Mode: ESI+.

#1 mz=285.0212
92.050 187 C6H6N+ (piece *c1ccc(N)cc1)
108.044 206 C6H6NO+
120.056 44 C6H6N3+
130.018 65
132.015 38
156.011 999 C6H6NO2S+ (piece *S(=O)(=O)c1ccc(N)cc1)
157.016 50
158.008 55
194.028 31
285.021 429 C10H10ClN4O2S+ precursor
Interpretation: [M+H]+ of C10H9ClN4O2S, probably Sulfachloropyridazine, Nc1ccc(S(=O)(=O)Nc2ccc(Cl)nn2)cc1. Class: Benzene and substituted derivatives. Observed at 152 s.
Chance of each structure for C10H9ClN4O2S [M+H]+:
- Sulfachloropyridazine, Nc1ccc(S(=O)(=O)Nc2ccc(Cl)nn2)cc1 (0.87)
- Sulfaclozine, Nc1ccc(S(=O)(=O)Nc2cncc(Cl)n2)cc1 (0.04)
- something else (0.09)

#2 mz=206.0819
89.039 84 C7H5+
105.032 78
118.065 93 C8H8N+
119.069 57
130.067 132
143.997 57
144.082 63 C10H10N+
144.982 72
151.030 75
155.063 81
159.026 90
160.076 586 C10H10NO+
163.016 54
170.059 138 C11H8NO+
174.985 69
175.056 126
177.968 114
182.977 63
188.031 102
188.070 377 C11H10NO2+
189.074 57
190.963 75
197.012 114
197.885 60
206.080 999 C11H12NO3+ precursor
Interpretation: C11H12NO3+; most likely C11H11NO3 as [M+H]+. No structure assigned. Observed at 155 s.
Chance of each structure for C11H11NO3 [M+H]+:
- Indolelactic acid, O=C(O)C(O)Cc1c[nH]c2ccccc12 (0.33)
- 2-hydroxy-3-(1H-indol-2-yl)propanoic acid, O=C(O)C(O)Cc1cc2ccccc2[nH]1 (0.04)
- something else (0.63)

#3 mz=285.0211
92.049 51 C6H6N+ (piece *c1ccc(N)cc1)
108.043 154 C6H6NO+
156.011 999 C6H6NO2S+ (piece *S(=O)(=O)c1ccc(N)cc1)
157.015 96
285.021 531 C10H10ClN4O2S+ precursor
Interpretation: [M+H]+ of C10H9ClN4O2S, probably Sulfachloropyridazine, Nc1ccc(S(=O)(=O)Nc2ccc(Cl)nn2)cc1. Class: Benzene and substituted derivatives. Observed at 152 s.
Chance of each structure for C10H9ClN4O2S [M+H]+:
- Sulfachloropyridazine, Nc1ccc(S(=O)(=O)Nc2ccc(Cl)nn2)cc1 (0.89)
- Sulfaclozine, Nc1ccc(S(=O)(=O)Nc2cncc(Cl)n2)cc1 (0.04)
- something else (0.07)

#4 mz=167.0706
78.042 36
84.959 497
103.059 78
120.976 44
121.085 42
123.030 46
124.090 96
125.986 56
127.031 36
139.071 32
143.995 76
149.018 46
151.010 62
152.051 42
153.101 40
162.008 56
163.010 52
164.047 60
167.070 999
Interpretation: Composition C9H11O3+; not identified further. A better scan would help confirm this. Observed at 152 s.

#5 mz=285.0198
92.049 122 C6H6N+
108.045 298
113.056 35
116.879 44
130.018 35
143.102 52
147.041 65
156.012 999 C6H6NO2S+
156.179 80
160.992 38
163.003 49
172.955 38
176.982 44
179.119 52
181.155 49
185.164 44
198.087 47
227.070 37
232.020 37
244.124 38
246.121 38
250.013 37
252.133 68
261.063 42
268.029 42
283.040 37
283.060 44
285.020 446 C10H10ClN4O2S+ precursor
Interpretation: [M+H]+ of C10H9ClN4O2S; best candidate, uncertain: Sulfachloropyridazine, Nc1ccc(S(=O)(=O)Nc2ccc(Cl)nn2)cc1. Class: Benzene and substituted derivatives. Observed at 151 s.
Chance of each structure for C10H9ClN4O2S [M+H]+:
- Sulfachloropyridazine, Nc1ccc(S(=O)(=O)Nc2ccc(Cl)nn2)cc1 (0.56)
- Sulfaclozine, Nc1ccc(S(=O)(=O)Nc2cncc(Cl)n2)cc1 (0.27)
- something else (0.17)

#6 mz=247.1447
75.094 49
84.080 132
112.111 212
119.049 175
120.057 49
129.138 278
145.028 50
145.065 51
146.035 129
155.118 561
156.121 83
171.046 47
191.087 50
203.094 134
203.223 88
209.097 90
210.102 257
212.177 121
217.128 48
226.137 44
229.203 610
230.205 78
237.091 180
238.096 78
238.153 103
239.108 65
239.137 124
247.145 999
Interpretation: Best ion formula, uncertain: C14H19N2O2+. A better scan would help confirm this. Observed at 149 s.

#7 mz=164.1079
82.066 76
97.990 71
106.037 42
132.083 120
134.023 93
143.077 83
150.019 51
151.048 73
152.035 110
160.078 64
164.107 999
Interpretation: Best ion formula, uncertain: C10H14NO+. A better scan would help confirm this. Observed at 155 s.

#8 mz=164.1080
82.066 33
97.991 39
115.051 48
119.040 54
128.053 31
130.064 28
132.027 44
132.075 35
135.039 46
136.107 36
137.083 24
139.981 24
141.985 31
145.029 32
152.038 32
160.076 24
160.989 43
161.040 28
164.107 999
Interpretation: Best ion formula, uncertain: C10H14NO+. A better scan would help confirm this. Observed at 155 s.

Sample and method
Species: Homo sapiens
MS platform: impact
Study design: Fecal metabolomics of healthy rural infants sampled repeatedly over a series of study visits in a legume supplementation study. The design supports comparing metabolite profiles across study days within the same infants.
Run details: material: feces; clinical group: healthy; extract: ethanol-water (9:1); method: C18 reverse phase, ESI positive, Maxis Impact HD; time: day 18
Study: Malawi Legume Study
